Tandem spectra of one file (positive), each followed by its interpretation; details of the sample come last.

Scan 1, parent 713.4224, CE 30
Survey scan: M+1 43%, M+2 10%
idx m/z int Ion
1 81.0695 2
2 84.0806 6 C5H10N+
3 115.0392 2
4 123.1167 20 C9H15+
5 159.0652 7 C7H11O4+
6 166.1586 7 C11H20N+
7 184.0730 6
8 202.1074 4 C9H16NO4+
9 216.1231 100 C10H18NO4+
10 217.1263 3
11 242.1392 5 C12H20NO4+
12 285.1808 7 C14H25N2O4+
13 298.2011 32 C16H28NO4+
14 499.3018 17 C25H43N2O8+
15 713.4222 43 C36H61N2O12+ (precursor)
Identity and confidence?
Ion formula probably C36H61N2O12+. (p = 0.67). Observed at 1.7 min.

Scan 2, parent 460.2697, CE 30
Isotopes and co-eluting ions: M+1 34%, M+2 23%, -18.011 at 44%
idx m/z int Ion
1 84.8744 3
2 88.0769 4
3 88.1122 8 C5H14N+
4 97.0530 3
5 99.0447 5 C5H7O2+
6 107.0853 4
7 119.0854 100 C9H11+
8 123.0802 5 C8H11O+
9 133.0654 3
10 134.8548 3
11 135.0804 29 C9H11O+
12 147.0667 4
13 281.1368 5
14 415.2056 6
What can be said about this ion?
Ion formula probably C26H38NO6+. This scan alone may not settle the call. (p = 0.71). Observed at 1.7 min.

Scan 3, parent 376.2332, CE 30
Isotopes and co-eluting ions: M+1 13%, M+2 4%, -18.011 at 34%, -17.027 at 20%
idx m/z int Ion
1 74.0807 37
2 88.1119 92 C5H14N+
3 95.0855 57 C7H11+
4 97.0647 77 C6H9O+
5 99.0443 100 C5H7O2+
6 101.0595 47 C5H9O2+
7 113.0600 52 C6H9O2+
8 115.0742 40
9 138.8707 44
10 177.9906 47
11 204.0631 40
What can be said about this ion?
Ion formula probably C18H34NO7+. This scan alone may not settle the call. (p = 0.73). Observed at 1.7 min.

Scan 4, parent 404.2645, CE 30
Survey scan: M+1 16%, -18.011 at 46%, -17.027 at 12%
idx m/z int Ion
1 88.1121 100 C5H14N+
2 97.0651 45 C6H9O+
3 111.0810 37 C7H11O+
4 231.8259 40
Best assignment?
Ion formula probably C20H38NO7+. This scan alone may not settle the call. (p = 0.88). Observed at 1.7 min.

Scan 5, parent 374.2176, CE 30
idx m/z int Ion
1 62.9968 67
2 85.0651 61 C5H9O+
3 88.1121 74 C5H14N+
4 121.1006 71 C9H13+
5 123.0807 68 C8H11O+
6 140.1089 64
7 154.1850 62
8 169.0865 100 C9H13O3+
9 248.0436 66
10 259.1397 65
Which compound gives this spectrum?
Ion formula probably C18H32NO7+. This scan alone may not settle the call. (p = 0.84) The spectrum may be mixed. Observed at 1.7 min.

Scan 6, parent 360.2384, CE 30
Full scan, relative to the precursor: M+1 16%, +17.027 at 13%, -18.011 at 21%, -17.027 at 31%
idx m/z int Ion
1 75.0863 45
2 88.1121 85 C5H14N+
3 163.0759 76 C10H11O2+
4 205.0797 100
Which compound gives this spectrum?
Ion formula probably C18H34NO6+. This scan alone may not settle the call. (p = 0.89). Observed at 1.7 min.
Chance of each structure for C18H33NO6 [M+H]+: OCC1NC(C(O)CCCCC2CCCC3(CCCO3)O2)C(O)C1O 0.14; not listed 0.86

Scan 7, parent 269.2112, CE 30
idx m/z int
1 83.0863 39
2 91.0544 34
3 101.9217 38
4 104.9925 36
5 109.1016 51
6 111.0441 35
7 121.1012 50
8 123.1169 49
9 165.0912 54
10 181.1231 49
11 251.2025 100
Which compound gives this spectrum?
Ion formula probably C16H29O3+. The spectrum may be mixed. Observed at 1.7 min.

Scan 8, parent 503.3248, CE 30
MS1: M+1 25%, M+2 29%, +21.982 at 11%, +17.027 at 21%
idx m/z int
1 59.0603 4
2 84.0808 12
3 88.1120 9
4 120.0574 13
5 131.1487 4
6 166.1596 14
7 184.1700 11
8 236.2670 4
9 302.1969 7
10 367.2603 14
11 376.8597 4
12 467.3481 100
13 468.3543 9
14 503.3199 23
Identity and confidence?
Precursor loses HCl to 467.3481. Low-mass fragments fit 88.1120 C5H14N+, 84.0808 C5H10N+. Formula candidates: C26H48ClN2O5+ (65% of fragment height). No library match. Observed at 1.7 min.

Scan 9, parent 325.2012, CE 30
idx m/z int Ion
1 109.1012 68 C8H13+
2 121.1011 58 C9H13+
3 123.0804 85 C8H11O+
4 127.1117 100 C8H15O+
5 137.1328 62 C10H17+
6 149.1331 60 C11H17+
7 195.0434 57
What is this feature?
Ion formula probably C18H29O5+. This scan alone may not settle the call. (p = 0.80) The spectrum may be mixed. Observed at 1.7 min.
Chance of each structure for C18H28O5 [M+H]+: Hymeglusin, CC(=CC(=O)O)C=C(C)CC(C)CCCCC1OC(=O)C1CO 0.13; not listed 0.87

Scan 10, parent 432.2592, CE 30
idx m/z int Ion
1 74.0960 3
2 88.1120 11
3 101.0597 3
4 107.0860 3
5 119.0853 100 C9H11+
6 121.1010 2
7 135.0809 12 C9H11O+
8 294.3111 3
Identity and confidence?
Ion formula probably C21H38NO8+. This spectrum alone may not be enough to confirm it. (p = 0.54) The spectrum may be mixed. Observed at 1.7 min.

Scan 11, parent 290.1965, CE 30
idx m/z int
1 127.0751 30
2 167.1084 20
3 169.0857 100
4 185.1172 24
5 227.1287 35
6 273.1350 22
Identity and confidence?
Ion formula probably C14H28NO5+. This scan alone may not settle the call. Some main peaks are unassigned, so the spectrum may be mixed. The spectrum may be mixed. Observed at 1.7 min.

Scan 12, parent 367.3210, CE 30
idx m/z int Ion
1 83.0854 87 C6H11+
2 84.0429 68
3 109.1015 88 C8H13+
4 113.0960 100 C7H13O+
5 197.1852 67
Best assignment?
Ion formula probably C23H43O3+. This scan alone may not settle the call. (p = 0.81) The spectrum may be mixed. Observed at 1.7 min.

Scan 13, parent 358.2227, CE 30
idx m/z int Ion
1 57.0579 49
2 88.1119 100 C5H14N+
3 101.1335 41
4 110.9708 42
5 121.8305 46
6 123.1174 43 C9H15+
7 283.1985 43
Annotation?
Ion formula probably C18H32NO6+. This scan alone may not settle the call. (p = 0.88) The spectrum may be mixed. Observed at 1.7 min.

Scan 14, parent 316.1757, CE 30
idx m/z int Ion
1 58.0353 38
2 88.1118 48 C5H14N+
3 102.0912 100 C5H12NO+
4 111.0442 83 C6H7O2+
5 123.1170 60 C9H15+
6 178.9359 37
7 216.1240 86
8 232.9746 38
Which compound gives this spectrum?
Ion formula probably C15H26NO6+. (p = 0.81) The spectrum may be mixed. Observed at 1.7 min.

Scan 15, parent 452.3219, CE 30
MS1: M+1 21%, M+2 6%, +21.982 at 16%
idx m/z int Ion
1 89.0597 68 C4H9O2+
2 99.0438 18 C5H7O2+
3 119.0851 73 C9H11+
4 145.1221 73 C8H17O2+
5 155.0700 65 C8H11O3+
6 163.1326 100 C8H19O3+
7 173.0802 17 C8H13O4+
8 217.1081 32
9 230.2475 15 C14H32NO+
10 255.1586 26
11 261.1334 20
12 317.1959 49
What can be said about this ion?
Tentatively Bis[2-(2-butoxyethoxy)ethyl] hexandioate, CCCCOCCOCCOC(=O)CCCCC(=O)OCCOCCOCCCC (C22H42O8, [M+NH4]+). (p = 0.66). Observed at 1.7 min.
Chance of each structure for C22H42O8 [M+NH4]+: Bis[2-(2-butoxyethoxy)ethyl] hexandioate, CCCCOCCOCCOC(=O)CCCCC(=O)OCCOCCOCCCC 0.66; bis[2-(2-butoxyethoxy)ethyl] 2-propylpropanedioate, CCCCOCCOCCOC(=O)C(CCC)C(=O)OCCOCCOCCCC 0.03; not listed 0.31

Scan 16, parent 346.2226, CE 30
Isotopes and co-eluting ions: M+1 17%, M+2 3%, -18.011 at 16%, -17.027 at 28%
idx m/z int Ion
1 59.0603 62
2 88.1122 95 C5H14N+
3 95.0853 55 C7H11+
4 112.0253 67
5 113.0598 100 C6H9O2+
6 280.8227 63
Best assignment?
Ion formula C17H32NO6+; adduct and structure open. This scan alone may not settle the call. (p = 0.93). Observed at 1.7 min.

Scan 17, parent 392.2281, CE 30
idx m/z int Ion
1 55.0131 37
2 88.1120 77
3 97.0650 100 C6H9O+
4 113.0601 68 C6H9O2+
5 123.0810 38 C8H11O+
6 149.0228 66 C8H5O3+
7 150.0267 60
Best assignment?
Ion formula probably C18H34NO8+. (p = 0.69) The spectrum may be mixed. Observed at 1.7 min.

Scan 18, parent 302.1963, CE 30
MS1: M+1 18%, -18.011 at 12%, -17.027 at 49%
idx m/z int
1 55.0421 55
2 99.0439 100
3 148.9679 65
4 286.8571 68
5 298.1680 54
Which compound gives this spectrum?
Ion formula C15H28NO5+; adduct and structure open. This scan alone may not settle the call. Observed at 1.7 min.

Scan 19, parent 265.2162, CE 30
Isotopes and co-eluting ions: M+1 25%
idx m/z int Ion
1 69.8801 22
2 83.0857 22 C6H11+
3 95.0850 30 C7H11+
4 100.8958 20
5 109.0650 36 C7H9O+
6 142.8354 22
7 165.1276 69 C11H17O+
8 265.2164 100 C17H29O2+ (precursor)
What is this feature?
Ion formula probably C17H29O2+. (p = 0.84). Observed at 1.8 min.
Chance of each structure for C17H28O2 [M+H]+: 2-cyclohexyl-1-(3,4-dihydro-2H-pyran-5-yl)cyclohexan-1-ol, OC1(C2=COCCC2)CCCCC1C1CCCCC1 0.08; 2-cyclohexyl-1-(3,4-dihydro-2H-pyran-6-yl)cyclohexan-1-ol, OC1(C2=CCCCO2)CCCCC1C1CCCCC1 0.03; not listed 0.89

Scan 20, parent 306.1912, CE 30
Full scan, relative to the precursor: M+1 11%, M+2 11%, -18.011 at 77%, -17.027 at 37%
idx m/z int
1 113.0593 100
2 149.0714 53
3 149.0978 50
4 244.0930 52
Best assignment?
Ion formula probably C14H28NO6+. This scan alone may not settle the call. Some main peaks are unassigned, so the spectrum may be mixed. Observed at 1.8 min.

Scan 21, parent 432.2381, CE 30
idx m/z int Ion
1 88.1120 13 C5H14N+
2 108.8508 3
3 113.0595 3
4 119.0854 100 C9H11+
5 123.0797 3
6 135.0805 12 C9H11O+
7 146.8500 3
8 206.9812 3
Which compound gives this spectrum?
Ion formula probably C24H34NO6+. (p = 0.65) The spectrum may be mixed. Observed at 1.8 min.

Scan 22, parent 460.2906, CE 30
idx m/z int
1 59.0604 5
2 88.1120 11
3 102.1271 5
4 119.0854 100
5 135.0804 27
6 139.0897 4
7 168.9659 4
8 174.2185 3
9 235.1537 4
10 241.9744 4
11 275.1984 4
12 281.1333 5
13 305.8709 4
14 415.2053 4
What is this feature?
Low-mass fragments fit 135.0804 C9H11O+, 119.0854 C9H11+, 88.1120 C5H14N+. No confident formula. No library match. The spectrum may be mixed. Observed at 1.8 min.

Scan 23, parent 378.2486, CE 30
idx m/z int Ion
1 53.9904 37
2 57.0335 78 C3H5O+
3 71.0490 60 C4H7O+
4 97.0648 100 C6H9O+
5 99.0440 95 C5H7O2+
6 111.0803 40 C7H11O+
7 113.0593 65 C6H9O2+
8 123.0802 45 C8H11O+
9 142.0983 36
10 310.2477 32
What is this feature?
C18H36NO7+; most likely C18H32O7 as [M+NH4]+. No structure assigned. (p = 0.71) The spectrum may be mixed. Observed at 1.8 min.

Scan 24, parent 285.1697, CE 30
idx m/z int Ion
1 55.0770 27
2 92.9301 26
3 113.0958 100 C7H13O+
4 244.7871 26
Identity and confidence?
Ion formula C15H25O5+; adduct and structure open. This scan alone may not settle the call. (p = 0.98) The spectrum may be mixed. Observed at 1.8 min.
Chance of each structure for C15H24O5 [M+H]+: Dihydroartemisinin, CC1CCC2C(C)C(O)OC3OC4(C)CCC1C32OO4 0.08; O=C(OCC1CCCC(O)C1)OCC1CCC2OC2C1 0.03; not listed 0.89

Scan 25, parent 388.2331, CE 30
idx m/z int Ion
1 84.0809 6 C5H10N+
2 88.1117 16 C5H14N+
3 97.9881 4
4 184.1696 100 C11H22NO+
5 231.0954 10
6 288.1533 5
7 295.3511 3
Which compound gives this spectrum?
Ion formula probably C19H34NO7+. This scan alone may not settle the call. (p = 0.84) The spectrum may be mixed. Observed at 1.8 min.

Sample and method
Sample origin: Caenorhabditis elegans
Instrument: Thermo Orbitrap ID-X Tribrid
Study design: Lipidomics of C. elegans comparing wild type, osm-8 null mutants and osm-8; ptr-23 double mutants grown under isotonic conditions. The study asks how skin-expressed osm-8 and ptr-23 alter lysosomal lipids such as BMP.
This injection: material: whole worms (day 1 adults); medium: NGM plates with OP50, 51 mM NaCl; genotype: osm-8(dr170) mutant; time: day 1 adult; method: positive mode lipidomics, C18
Study: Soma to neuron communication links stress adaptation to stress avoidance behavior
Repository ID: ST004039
